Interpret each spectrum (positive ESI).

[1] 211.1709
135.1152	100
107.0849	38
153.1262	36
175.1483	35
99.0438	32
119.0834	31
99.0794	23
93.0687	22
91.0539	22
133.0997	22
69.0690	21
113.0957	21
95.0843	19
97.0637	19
C13H23O2+; most likely C13H22O2 as [M+H]+. No structure assigned. Elutes at 2.1 min.
Annotated peaks: 175.1483: C13H19+ loss of 2 H2O | 153.1262: C10H17O+ loss of C3H6O | 113.0957: C7H13O+ loss of C6H10O | 107.0849: C8H11+ | 99.0794: C6H11O+ | 99.0438: C5H7O2+ | 97.0637: C6H9O+ | 95.0843: C7H11+ | 93.0687: C7H9+ | 91.0539: C7H7+ | 69.0690: C5H9+

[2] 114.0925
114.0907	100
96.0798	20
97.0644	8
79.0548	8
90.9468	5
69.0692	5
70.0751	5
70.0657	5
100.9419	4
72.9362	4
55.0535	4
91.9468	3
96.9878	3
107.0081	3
C6H12NO+; most likely C6H11NO as [M+H]+. No structure assigned. Elutes at 1.8 min.
Chance of each structure for C6H11NO [M+H]+: Caprolactam, OC1=NCCCCC1 (0.21) | Cyclohexanone oxime, ON=C1CCCCC1 (0.04) | something else (0.75)
Annotated peaks: 114.0907: C6H12NO+ (precursor) | 97.0644: C6H9O+ loss of NH3 | 96.0798: C6H10N+ loss of H2O | 79.0548: C6H7+ loss of H2O + NH3 | 70.0657: C4H8N+ loss of C2H4O | 69.0692: C5H9+ loss of CH3NO | 55.0535: C4H7+ loss of C2H5NO

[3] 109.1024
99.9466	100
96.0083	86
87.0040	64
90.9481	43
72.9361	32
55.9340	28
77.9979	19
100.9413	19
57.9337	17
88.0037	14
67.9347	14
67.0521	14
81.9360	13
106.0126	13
Tentative composition C8H13+. This spectrum alone may not be enough to confirm it. Some main peaks are unassigned, so the spectrum may be mixed. Elutes at 2.0 min.

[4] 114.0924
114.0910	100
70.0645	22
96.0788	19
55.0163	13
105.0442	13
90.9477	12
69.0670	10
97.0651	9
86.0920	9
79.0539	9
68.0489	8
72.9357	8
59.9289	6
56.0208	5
C6H12NO+; most likely C6H11NO as [M+H]+. No structure assigned. Elutes at 1.8 min.

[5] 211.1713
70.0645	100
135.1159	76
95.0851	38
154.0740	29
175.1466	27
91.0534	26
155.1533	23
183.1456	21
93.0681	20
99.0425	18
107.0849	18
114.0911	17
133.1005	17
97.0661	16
Not annotated. Elutes at 2.2 min.

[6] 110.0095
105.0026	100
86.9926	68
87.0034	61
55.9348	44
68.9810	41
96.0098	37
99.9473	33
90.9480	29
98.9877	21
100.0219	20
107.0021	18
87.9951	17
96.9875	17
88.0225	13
Probably not a sample metabolite as such: magnesium adduct ion, MgC3H4NO2+. Elutes at 0.8 min.

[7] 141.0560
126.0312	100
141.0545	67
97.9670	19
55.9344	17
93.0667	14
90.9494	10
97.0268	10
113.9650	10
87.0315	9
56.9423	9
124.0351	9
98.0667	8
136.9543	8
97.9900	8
C7H9O3+; most likely C7H8O3 as [M+H]+. No structure assigned. Elutes at 1.9 min.
Chance of each structure for C7H8O3 [M+H]+: Ethyl maltol, CCc1occc(=O)c1O (0.34) | 3-Methoxycatechol, COc1cccc(O)c1O (0.06) | something else (0.60)
Annotated peaks: 126.0312: C6H6O3+•

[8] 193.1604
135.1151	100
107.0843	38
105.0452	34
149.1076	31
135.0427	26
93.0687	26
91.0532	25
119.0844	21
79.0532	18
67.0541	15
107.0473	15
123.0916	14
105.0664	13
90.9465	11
C13H21O+; most likely C13H20O as [M+H]+. No structure assigned. Some main peaks are unassigned, so the spectrum may be mixed. Elutes at 2.2 min.

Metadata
Species: Stachybotrys
Instrument: Xevo G2 Q-Tof
Dataset: Stachybotrys at
